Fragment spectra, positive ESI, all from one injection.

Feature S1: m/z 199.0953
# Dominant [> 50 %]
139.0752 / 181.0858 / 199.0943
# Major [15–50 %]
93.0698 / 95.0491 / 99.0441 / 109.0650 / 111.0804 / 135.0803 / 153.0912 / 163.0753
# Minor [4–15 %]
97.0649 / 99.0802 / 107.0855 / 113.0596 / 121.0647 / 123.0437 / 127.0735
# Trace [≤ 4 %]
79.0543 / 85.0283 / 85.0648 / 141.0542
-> Losses from the precursor: H2O to 181.0858, 2 H2O to 163.0753, C2H4O2 to 139.0752, CH2O2 + H2O to 135.0803. By mass alone: 153.0912 C9H13O2+, 135.0803 C9H11O+, 121.0647 C8H9O+, 111.0804 C7H11O+, 109.0650 C7H9O+, 99.0441 C5H7O2+, 95.0491 C6H7O+, 93.0698 C7H9+. Retention time: 36 s.

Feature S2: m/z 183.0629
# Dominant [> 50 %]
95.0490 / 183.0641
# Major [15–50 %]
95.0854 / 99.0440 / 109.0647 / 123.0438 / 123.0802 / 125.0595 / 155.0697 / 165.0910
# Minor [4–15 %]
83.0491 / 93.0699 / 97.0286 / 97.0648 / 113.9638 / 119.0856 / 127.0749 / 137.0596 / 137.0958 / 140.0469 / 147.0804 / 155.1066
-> C7H12NaO4+; most likely C7H12O4 as [M+Na]+. No structure assigned. Another ion of the same compound would help confirm this. Retention time: 39 s.

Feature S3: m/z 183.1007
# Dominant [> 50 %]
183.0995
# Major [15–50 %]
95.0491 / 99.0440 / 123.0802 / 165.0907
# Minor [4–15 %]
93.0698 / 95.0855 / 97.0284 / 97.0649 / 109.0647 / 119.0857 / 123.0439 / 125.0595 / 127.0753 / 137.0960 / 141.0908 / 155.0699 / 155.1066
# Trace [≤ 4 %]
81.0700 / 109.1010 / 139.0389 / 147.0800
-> Losses from the precursor: H2O to 165.0907, CO to 155.1066, CH2O2 to 137.0960, C2H4O2 to 123.0802. By mass alone: 137.0960 C9H13O+, 125.0595 C7H9O2+, 123.0802 C8H11O+, 123.0439 C7H7O2+, 109.0647 C7H9O+, 99.0440 C5H7O2+, 95.0855 C7H11+, 95.0491 C6H7O+. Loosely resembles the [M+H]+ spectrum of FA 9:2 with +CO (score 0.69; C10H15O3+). Retention time: 45 s.

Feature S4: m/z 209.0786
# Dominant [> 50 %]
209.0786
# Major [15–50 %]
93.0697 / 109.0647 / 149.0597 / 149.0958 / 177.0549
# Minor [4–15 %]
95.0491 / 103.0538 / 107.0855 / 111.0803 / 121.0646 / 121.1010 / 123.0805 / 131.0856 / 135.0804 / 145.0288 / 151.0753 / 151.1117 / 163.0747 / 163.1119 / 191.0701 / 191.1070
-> C9H14NaO4+; most likely C9H14O4 as [M+Na]+. No structure assigned. Another ion of the same compound would help confirm this. Retention time: 46 s.

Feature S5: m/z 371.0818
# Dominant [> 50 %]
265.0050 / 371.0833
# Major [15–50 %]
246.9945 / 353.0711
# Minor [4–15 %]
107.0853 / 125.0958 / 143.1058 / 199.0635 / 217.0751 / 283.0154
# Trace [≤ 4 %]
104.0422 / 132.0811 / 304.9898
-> Losses from the precursor: H2O to 353.0711. By mass alone: 125.0958 C8H13O+, 107.0853 C8H11+. Retention time: 49 s.

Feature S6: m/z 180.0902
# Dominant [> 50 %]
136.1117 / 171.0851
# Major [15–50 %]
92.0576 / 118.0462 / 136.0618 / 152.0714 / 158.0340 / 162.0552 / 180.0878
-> No annotation. Retention time: 50 s.

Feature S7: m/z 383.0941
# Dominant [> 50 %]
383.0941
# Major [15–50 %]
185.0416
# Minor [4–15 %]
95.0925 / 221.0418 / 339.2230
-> Losses from the precursor: C6H10O5 to 221.0418. Tentative composition C15H20NaO10+. Retention time: 51 s.
Chance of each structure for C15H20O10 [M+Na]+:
  Glucosyringic acid, COc1cc(C(=O)O)cc(OC)c1OC1OC(CO)C(O)C(O)C1O: 0.04
  COc1cc(C(=O)OC2OC(CO)C(O)C(O)C2O)cc(O)c1OC: 0.04
  COc1cc(C(=O)O)c(OC)cc1OC1OC(CO)C(O)C(O)C1O (in silico): 0.03
  none of these: 0.89

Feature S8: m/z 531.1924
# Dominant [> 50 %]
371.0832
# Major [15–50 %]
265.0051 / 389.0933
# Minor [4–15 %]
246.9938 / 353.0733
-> Candidate ion formulas, none certain: C31H32O6P+ (100% of fragment height). Retention time: 53 s.

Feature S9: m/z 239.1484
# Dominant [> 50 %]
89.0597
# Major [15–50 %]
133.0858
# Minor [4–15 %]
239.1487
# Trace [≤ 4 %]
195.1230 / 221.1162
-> Likely pentaethylene glycol, OCCOCCOCCOCCOCCO (C10H22O6, [M+H]+). Class: Organooxygen compounds. Retention time: 53 s.
Chance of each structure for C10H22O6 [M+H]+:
  pentaethylene glycol, OCCOCCOCCOCCOCCO: 0.89
  none of these: 0.11

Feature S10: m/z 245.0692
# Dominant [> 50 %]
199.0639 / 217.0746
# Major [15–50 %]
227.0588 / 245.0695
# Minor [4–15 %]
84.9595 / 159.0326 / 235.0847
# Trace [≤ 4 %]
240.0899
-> Reads as metal adduct ion. Retention time: 54 s.

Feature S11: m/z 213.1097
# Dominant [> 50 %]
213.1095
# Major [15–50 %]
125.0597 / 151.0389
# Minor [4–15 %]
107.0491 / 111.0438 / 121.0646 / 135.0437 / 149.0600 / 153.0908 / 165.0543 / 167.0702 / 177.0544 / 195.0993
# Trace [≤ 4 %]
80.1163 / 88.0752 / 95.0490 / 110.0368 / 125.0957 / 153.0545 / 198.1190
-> Losses from the precursor: H2O to 195.0993. Tentative composition C9H18NaO4+. A better scan would help confirm this. Retention time: 54 s.

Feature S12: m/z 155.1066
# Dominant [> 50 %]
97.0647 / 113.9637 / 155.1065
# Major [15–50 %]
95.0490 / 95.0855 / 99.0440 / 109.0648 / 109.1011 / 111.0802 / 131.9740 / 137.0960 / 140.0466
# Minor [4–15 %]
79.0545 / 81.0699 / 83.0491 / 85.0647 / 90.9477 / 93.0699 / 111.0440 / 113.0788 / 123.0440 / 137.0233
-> Losses from the precursor: H2O to 137.0960, C2H6O to 109.0648, C4H8 to 99.0440, C2H4O2 to 95.0855. C9H15O2+; most likely C9H14O2 as [M+H]+. No structure assigned. Retention time: 55 s.

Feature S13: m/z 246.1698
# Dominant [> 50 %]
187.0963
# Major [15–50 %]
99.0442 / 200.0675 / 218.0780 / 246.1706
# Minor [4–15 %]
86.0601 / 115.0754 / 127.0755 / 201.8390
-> Losses from the precursor: C3H9N to 187.0963. C12H24NO4+; most likely C12H24NO4 as [M]+. No structure assigned. Class: Organonitrogen compounds. Retention time: 57 s.

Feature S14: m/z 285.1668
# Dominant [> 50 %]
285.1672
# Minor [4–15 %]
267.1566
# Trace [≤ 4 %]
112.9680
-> Losses from the precursor: H2O to 267.1566. Tentative composition C13H26NaO5+. A better scan would help confirm this. Retention time: 59 s.

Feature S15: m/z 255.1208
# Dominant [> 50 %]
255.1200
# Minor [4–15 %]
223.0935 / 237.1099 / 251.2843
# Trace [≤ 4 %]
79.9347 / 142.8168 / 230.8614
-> Losses from the precursor: H2O to 237.1099, CH4O to 223.0935. Ion formula C11H20NaO5+; adduct and structure open. A better scan would help confirm this. Retention time: 60 s.

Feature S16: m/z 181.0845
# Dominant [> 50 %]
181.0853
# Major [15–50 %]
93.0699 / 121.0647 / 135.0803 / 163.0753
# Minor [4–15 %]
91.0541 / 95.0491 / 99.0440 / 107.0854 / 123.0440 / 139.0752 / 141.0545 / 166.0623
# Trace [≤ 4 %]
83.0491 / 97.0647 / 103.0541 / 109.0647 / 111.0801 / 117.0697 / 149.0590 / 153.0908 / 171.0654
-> Losses from the precursor: CH4O to 149.0590. By mass alone: 135.0803 C9H11O+, 123.0440 C7H7O2+, 121.0647 C8H9O+, 107.0854 C8H11+, 99.0440 C5H7O2+, 95.0491 C6H7O+, 93.0699 C7H9+, 91.0541 C7H7+. Possible markers: 91.0541 (benzyl or tropylium). Retention time: 65 s.

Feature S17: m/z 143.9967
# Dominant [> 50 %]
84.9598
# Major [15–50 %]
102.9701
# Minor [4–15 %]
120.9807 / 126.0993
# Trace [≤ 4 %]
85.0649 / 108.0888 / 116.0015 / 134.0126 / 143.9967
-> Reads as inorganic or metal-containing ion. A better scan would help confirm this. Retention time: 65 s.

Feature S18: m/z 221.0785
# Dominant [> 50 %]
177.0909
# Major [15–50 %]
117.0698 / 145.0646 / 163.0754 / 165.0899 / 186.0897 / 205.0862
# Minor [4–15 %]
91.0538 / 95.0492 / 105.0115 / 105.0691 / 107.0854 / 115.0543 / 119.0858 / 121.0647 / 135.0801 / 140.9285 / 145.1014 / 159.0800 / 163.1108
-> Tentative composition C10H14NaO4+. A better scan would help confirm this. Retention time: 70 s.

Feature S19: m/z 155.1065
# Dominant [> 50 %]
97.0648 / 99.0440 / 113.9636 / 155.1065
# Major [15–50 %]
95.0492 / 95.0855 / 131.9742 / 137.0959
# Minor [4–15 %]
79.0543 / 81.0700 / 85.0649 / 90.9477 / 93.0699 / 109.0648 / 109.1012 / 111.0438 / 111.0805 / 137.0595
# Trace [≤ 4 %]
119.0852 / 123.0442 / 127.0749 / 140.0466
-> Losses from the precursor: H2O to 137.0959, CH2O2 to 109.1012, C4H8 to 99.0440, C2H4O2 to 95.0855. C9H15O2+; most likely C9H14O2 as [M+H]+. No structure assigned. Retention time: 78 s.

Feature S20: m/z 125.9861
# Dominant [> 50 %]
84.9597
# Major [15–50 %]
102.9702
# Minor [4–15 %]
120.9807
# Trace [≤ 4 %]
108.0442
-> Probably not a sample metabolite as such: calcium adduct ion, CaC3H4NO2+. Retention time: 78 s.

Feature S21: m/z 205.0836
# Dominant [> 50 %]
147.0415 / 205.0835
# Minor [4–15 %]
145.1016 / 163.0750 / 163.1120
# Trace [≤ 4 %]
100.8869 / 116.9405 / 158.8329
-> Tentative composition C10H14NaO3+. Retention time: 78 s.
Chance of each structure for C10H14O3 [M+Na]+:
  2,2,6-trimethyl-7,7a-dihydro-3aH-1,3-benzodioxol-4-one, CC1=CC(=O)C2OC(C)(C)OC2C1: 0.09
  2,2-dimethyl-4,4a,8,8a-tetrahydro-1,3-benzodioxin-5-one, CC1(C)OCC2C(=O)C=CCC2O1: 0.07
  5-[(4S)-2,2-dimethyl-1,3-dioxolan-4-yl]penta-2,4-dienal, CC1(C)OCC(C=CC=CC=O)O1: 0.06
  2,2,3a-trimethyl-4,7a-dihydro-1,3-benzodioxol-5-one, CC1(C)OC2C=CC(=O)CC2(C)O1: 0.04
  2,2,7a-trimethyl-3a,4-dihydro-1,3-benzodioxol-5-one, CC1(C)OC2CC(=O)C=CC2(C)O1: 0.03
  none of these: 0.71

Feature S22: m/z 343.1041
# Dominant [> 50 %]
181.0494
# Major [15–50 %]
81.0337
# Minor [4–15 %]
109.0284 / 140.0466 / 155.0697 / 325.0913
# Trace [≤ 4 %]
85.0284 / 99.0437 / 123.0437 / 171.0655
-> Tentatively COc1cc(C(=O)OCC2OC(O)C(O)C(O)C2O)cc(OC)c1O or a related isomer (C15H20O10, [M+H-H2O]+). Class: Tannins. Retention time: 85 s.
Chance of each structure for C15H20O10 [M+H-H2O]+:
  COc1cc(C(=O)OCC2OC(O)C(O)C(O)C2O)cc(OC)c1O: 0.59
  Benzoic acid + 1O, 2MeO, O-Hex, COc1cc(C(=O)OC2OC(CO)C(O)C(O)C2O)cc(OC)c1O: 0.05
  none of these: 0.36

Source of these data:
Study organism: Homo sapiens
Acquired on: Q Exactive
Setting: house
Extract: ethanol
Material: surface swab
Dataset: Homechem LCMS data
